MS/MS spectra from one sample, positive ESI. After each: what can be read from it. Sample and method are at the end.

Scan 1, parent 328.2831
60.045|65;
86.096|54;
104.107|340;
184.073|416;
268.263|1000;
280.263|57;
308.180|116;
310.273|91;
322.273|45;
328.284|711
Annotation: Losses from the precursor: C2H4O2 to 268.263. By mass alone: 104.107 C5H14NO+, 86.096 C5H12N+, 60.045 C2H6NO+. Commonly read as 104.107 (choline), though other structures fit. Eluted at 13.7 min.

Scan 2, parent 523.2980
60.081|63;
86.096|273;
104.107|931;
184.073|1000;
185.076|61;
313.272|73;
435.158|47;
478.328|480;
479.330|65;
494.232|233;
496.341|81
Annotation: By mass alone: 104.107 C5H14NO+, 86.096 C5H12N+, 60.081 C3H10N+. Commonly read as 104.107 (choline), though other structures fit. Eluted at 13.6 min.

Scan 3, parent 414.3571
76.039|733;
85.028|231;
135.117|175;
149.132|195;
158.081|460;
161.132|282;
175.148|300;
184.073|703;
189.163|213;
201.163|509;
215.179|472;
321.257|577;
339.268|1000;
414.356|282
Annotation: By mass alone: 161.132 C12H17+, 158.081 C7H12NO3+, 149.132 C11H17+, 135.117 C10H15+, 85.028 C4H5O2+, 76.039 C2H6NO2+. Eluted at 13.8 min.

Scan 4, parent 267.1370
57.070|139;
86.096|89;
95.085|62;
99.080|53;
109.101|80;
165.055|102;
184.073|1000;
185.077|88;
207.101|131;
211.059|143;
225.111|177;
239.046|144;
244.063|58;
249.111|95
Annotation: By mass alone: 109.101 C8H13+, 99.080 C6H11O+, 95.085 C7H11+, 86.096 C5H12N+, 57.070 C4H9+. Eluted at 13.5 min.

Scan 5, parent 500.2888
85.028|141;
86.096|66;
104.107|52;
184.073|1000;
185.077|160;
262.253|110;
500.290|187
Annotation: By mass alone: 104.107 C5H14NO+, 86.096 C5H12N+, 85.028 C4H5O2+. Eluted at 13.8 min.

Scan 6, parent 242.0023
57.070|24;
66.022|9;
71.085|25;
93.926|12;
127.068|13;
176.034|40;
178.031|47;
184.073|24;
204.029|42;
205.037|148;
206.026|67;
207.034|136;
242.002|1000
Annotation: Losses from the precursor: HCl to 206.026. Eluted at 13.5 min.

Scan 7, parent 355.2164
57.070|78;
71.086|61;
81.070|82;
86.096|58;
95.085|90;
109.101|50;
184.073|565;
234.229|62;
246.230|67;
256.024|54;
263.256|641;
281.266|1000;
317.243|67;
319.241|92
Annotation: By mass alone: 109.101 C8H13+, 95.085 C7H11+, 86.096 C5H12N+, 81.070 C6H9+, 71.086 C5H11+, 57.070 C4H9+. Eluted at 13.7 min.

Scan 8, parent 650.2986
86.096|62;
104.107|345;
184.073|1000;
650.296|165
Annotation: By mass alone: 104.107 C5H14NO+, 86.096 C5H12N+. Commonly read as 104.107 (choline), though other structures fit. Eluted at 13.5 min.

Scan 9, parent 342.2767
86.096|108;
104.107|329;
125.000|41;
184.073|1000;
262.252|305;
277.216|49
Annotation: By mass alone: 104.107 C5H14NO+, 86.096 C5H12N+. Commonly read as 104.107 (choline), though other structures fit. Eluted at 13.7 min.

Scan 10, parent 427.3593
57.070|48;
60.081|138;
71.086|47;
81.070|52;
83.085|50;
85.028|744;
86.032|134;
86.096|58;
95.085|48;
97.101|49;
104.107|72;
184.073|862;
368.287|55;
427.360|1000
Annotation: By mass alone: 104.107 C5H14NO+, 97.101 C7H13+, 95.085 C7H11+, 86.096 C5H12N+, 85.028 C4H5O2+, 83.085 C6H11+, 81.070 C6H9+, 71.086 C5H11+, 60.081 C3H10N+, 57.070 C4H9+. Commonly read as 85.028 (the acylcarnitine marker), though other structures fit. Eluted at 13.8 min.

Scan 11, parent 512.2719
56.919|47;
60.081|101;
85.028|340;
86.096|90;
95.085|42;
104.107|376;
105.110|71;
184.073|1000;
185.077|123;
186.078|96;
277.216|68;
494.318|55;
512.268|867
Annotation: By mass alone: 104.107 C5H14NO+, 86.096 C5H12N+, 85.028 C4H5O2+, 60.081 C3H10N+. Commonly read as 104.107 (choline), 85.028 (the acylcarnitine marker), though other structures fit. Eluted at 13.6 min.

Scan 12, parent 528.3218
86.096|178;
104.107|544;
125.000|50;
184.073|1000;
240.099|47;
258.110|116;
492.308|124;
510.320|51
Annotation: By mass alone: 104.107 C5H14NO+, 86.096 C5H12N+. Commonly read as 104.107 (choline), though other structures fit. Eluted at 13.6 min.

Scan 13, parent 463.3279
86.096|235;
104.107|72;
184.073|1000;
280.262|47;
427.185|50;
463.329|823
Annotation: By mass alone: 104.107 C5H14NO+, 86.096 C5H12N+. Eluted at 13.6 min.

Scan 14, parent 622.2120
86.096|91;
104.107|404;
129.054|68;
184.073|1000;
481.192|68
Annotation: By mass alone: 129.054 C6H9O3+, 104.107 C5H14NO+, 86.096 C5H12N+. Commonly read as 104.107 (choline), though other structures fit. Tentative formulas, best first: C29H36NO14+, score 0.85. Eluted at 13.5 min.

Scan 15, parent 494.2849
86.096|123 [C5H12N+];
104.107|139 [C5H14NO+];
184.073|1000 [C5H15NO4P+];
185.077|42;
341.303|46 [C21H41O3+]
Annotation: C23H45NO8P+; most likely C23H44NO8P as [M+H]+. No structure assigned. Eluted at 13.7 min.

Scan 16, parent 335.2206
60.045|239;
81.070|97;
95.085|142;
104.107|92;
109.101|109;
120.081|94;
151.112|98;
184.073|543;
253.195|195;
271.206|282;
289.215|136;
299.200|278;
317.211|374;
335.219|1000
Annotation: Losses from the precursor: H2O to 317.211, 2 H2O to 299.200, CH2O2 to 289.215, CH2O2 + H2O to 271.206. By mass alone: 151.112 C10H15O+, 120.081 C8H10N+, 109.101 C8H13+, 104.107 C5H14NO+, 95.085 C7H11+, 81.070 C6H9+, 60.045 C2H6NO+. Commonly read as 120.081 (phenylalanine immonium), 104.107 (choline), though other structures fit. Eluted at 13.8 min.

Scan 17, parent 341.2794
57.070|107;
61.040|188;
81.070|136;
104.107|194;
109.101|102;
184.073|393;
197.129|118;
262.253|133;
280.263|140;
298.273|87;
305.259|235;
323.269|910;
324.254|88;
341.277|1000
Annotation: Losses from the precursor: H2O to 323.269, 2 H2O to 305.259. By mass alone: 109.101 C8H13+, 104.107 C5H14NO+, 81.070 C6H9+, 57.070 C4H9+. Commonly read as 104.107 (choline), though other structures fit. Eluted at 13.6 min.

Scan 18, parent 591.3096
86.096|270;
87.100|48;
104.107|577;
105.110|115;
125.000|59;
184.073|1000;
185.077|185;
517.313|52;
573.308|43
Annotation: By mass alone: 104.107 C5H14NO+, 86.096 C5H12N+. Commonly read as 104.107 (choline), though other structures fit. Eluted at 13.6 min.

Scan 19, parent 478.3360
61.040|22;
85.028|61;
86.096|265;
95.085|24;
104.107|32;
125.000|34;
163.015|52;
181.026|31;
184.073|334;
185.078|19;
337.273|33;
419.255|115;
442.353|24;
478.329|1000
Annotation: By mass alone: 104.107 C5H14NO+, 95.085 C7H11+, 86.096 C5H12N+, 85.028 C4H5O2+. Eluted at 13.5 min.

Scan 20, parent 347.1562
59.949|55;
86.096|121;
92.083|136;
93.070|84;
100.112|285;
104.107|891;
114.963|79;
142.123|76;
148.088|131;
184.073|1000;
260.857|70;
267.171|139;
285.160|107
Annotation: By mass alone: 142.123 C8H16NO+, 104.107 C5H14NO+, 100.112 C6H14N+, 93.070 C7H9+, 86.096 C5H12N+. Commonly read as 104.107 (choline), though other structures fit. Eluted at 13.5 min.

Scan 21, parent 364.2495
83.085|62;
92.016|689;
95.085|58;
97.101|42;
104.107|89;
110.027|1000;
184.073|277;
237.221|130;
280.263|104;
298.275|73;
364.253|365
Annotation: By mass alone: 104.107 C5H14NO+, 95.085 C7H11+, 83.085 C6H11+. Tentative formulas, best first: C18H38NO4S+, score 0.33. Eluted at 13.6 min.

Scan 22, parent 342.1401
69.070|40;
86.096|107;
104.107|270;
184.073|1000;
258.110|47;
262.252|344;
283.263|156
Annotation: By mass alone: 104.107 C5H14NO+, 86.096 C5H12N+. Commonly read as 104.107 (choline), though other structures fit. Eluted at 13.8 min.

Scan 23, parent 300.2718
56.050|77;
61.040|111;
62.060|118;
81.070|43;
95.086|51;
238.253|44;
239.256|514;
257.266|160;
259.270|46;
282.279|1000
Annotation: The ion is C17H35N2O2+. What was isolated is the M+1 isotope of that ion. Eluted at 13.7 min.

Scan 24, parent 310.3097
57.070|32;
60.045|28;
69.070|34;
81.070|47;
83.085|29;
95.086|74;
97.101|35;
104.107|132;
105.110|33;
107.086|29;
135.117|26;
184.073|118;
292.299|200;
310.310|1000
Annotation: Losses from the precursor: H2O to 292.299. By mass alone: 107.086 C8H11+, 104.107 C5H14NO+, 97.101 C7H13+, 95.086 C7H11+, 83.085 C6H11+, 81.070 C6H9+, 69.070 C5H9+, 60.045 C2H6NO+, 57.070 C4H9+. Commonly read as 104.107 (choline), though other structures fit. Eluted at 13.8 min.

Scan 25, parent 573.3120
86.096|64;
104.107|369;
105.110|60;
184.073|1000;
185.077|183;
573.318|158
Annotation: By mass alone: 104.107 C5H14NO+, 86.096 C5H12N+. Commonly read as 104.107 (choline), though other structures fit. Eluted at 13.7 min.

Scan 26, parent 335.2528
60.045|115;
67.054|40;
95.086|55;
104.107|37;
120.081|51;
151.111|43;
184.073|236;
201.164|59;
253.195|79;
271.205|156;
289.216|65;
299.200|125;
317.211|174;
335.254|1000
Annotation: By mass alone: 120.081 C8H10N+, 104.107 C5H14NO+, 95.086 C7H11+, 67.054 C5H7+, 60.045 C2H6NO+. Commonly read as 120.081 (phenylalanine immonium), 104.107 (choline), though other structures fit. Eluted at 13.8 min.

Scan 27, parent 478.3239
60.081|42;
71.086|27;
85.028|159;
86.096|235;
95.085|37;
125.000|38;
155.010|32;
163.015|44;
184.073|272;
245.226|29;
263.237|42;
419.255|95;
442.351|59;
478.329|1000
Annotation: By mass alone: 95.085 C7H11+, 86.096 C5H12N+, 85.028 C4H5O2+, 71.086 C5H11+, 60.081 C3H10N+. Commonly read as 85.028 (the acylcarnitine marker), though other structures fit. Eluted at 13.5 min.

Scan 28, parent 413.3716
84.081|453 [C5H10N+];
130.086|961 [C6H12NO2+];
171.005|44;
184.073|198;
189.016|62;
284.294|40 [C18H38NO+];
301.140|231;
350.341|265 [C23H44NO+ loss of CH5NO2];
396.347|89 [C24H46NO3+ loss of NH3];
413.374|1000 [precursor]
Annotation: Tentatively Lys-C18:0, CCCCCCCCCCCCCCCCCC(=O)NC(CCCCN)C(=O)O or a related isomer (C24H48N2O3, [M+H]+). Eluted at 13.6 min.
Possible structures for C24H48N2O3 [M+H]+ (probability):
- 29% Lys-C18:0, CCCCCCCCCCCCCCCCCC(=O)NC(CCCCN)C(=O)O
- 7% 2-amino-6-(octadecanoylamino)hexanoic acid, CCCCCCCCCCCCCCCCCC(=O)NCCCCC(N)C(=O)O
- 64% other

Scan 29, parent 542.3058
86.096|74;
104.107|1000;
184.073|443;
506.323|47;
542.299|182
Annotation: By mass alone: 104.107 C5H14NO+, 86.096 C5H12N+. Commonly read as 104.107 (choline), though other structures fit. Tentative formulas, best first: C26H44N3O9+, score 0.46. Eluted at 13.6 min.

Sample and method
Source: Homo sapiens
Material: serum
Method: LC-MS/MS positive, data-dependent MS2 setting IE2
Dataset: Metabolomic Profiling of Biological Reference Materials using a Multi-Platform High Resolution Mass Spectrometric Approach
